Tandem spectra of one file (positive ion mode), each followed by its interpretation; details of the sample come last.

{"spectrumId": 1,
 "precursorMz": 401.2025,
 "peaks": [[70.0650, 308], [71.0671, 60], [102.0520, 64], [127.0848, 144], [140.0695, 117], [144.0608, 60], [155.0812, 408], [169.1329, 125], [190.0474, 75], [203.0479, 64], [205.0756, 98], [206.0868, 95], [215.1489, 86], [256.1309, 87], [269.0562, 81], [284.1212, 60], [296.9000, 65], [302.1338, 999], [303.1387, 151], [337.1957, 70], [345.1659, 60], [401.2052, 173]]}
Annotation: Fragments: 302.1338 C12H20N3O6+, 155.0812 C7H11N2O2+, 70.0650 C4H8N+. Tentative composition C17H29N4O7+. Observed at 63 s.
Possible structures for C17H28N4O7 [M+H]+ (probability): 11% CC(C)C(N)C(=O)N1CCCC1C(=O)NCC(=O)NC(CCC(=O)O)C(=O)O (in silico); 3% CC(NC(=O)C1CCCN1C(=O)C(N)C(C)C)C(=O)NC(CC(=O)O)C(=O)O (in silico); 86% something else

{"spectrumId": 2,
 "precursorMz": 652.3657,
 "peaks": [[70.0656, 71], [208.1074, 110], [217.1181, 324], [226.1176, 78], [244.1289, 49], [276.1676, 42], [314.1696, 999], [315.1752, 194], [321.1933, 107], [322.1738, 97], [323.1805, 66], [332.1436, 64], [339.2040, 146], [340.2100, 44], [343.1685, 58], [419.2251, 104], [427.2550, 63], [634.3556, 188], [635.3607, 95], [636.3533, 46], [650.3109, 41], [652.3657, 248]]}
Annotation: Mass differences fit H2O to 634.3556. Main product ions: 634.3556 C30H48N7O8+, 314.1696 C14H24N3O5+, 217.1181 C9H17N2O4+, 208.1074 C10H14N3O2+. C30H50N7O9+; most likely C30H49N7O9 as [M+H]+. No structure assigned. Likely class: Polypeptides. Observed at 146 s.
Possible structures for C30H49N7O9 [M+H]+ (probability): 13% CC(C)CC(NC(=O)C1CCCN1C(=O)C(N)CCC(N)=O)C(=O)N1CCCC1C(=O)N1CCCC1C(=O)NC(C(=O)O)C(C)O (in silico); 87% something else

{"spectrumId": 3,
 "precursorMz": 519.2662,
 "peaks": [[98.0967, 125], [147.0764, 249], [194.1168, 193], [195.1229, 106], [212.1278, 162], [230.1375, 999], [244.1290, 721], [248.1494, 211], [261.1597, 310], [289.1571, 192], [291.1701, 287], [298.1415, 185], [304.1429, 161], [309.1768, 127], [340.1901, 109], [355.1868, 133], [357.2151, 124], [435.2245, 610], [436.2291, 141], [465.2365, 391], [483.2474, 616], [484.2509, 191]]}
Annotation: Mass differences fit 3 H2O to 465.2365, C6H10O5 to 357.2151. Peaks explained: 435.2245 C21H31N4O6+, 261.1597 C15H21N2O2+, 244.1290 C10H18N3O4+, 230.1375 C11H20NO4+. C22H39N4O10+; most likely C22H38N4O10 as [M+H]+. No structure assigned. Likely class: Carboxylic acids and derivatives. Observed at 115 s.

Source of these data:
Organism: Pseudomonas aeruginosa
Acquired on: impact
Time: 72 h
Setting: static 24-well plate, 37 C
Medium: LB
Strain: PAO1
Title: Artificial Sputum Medium Formulation Impacts Psuedomonas aeruginosa Chemotype
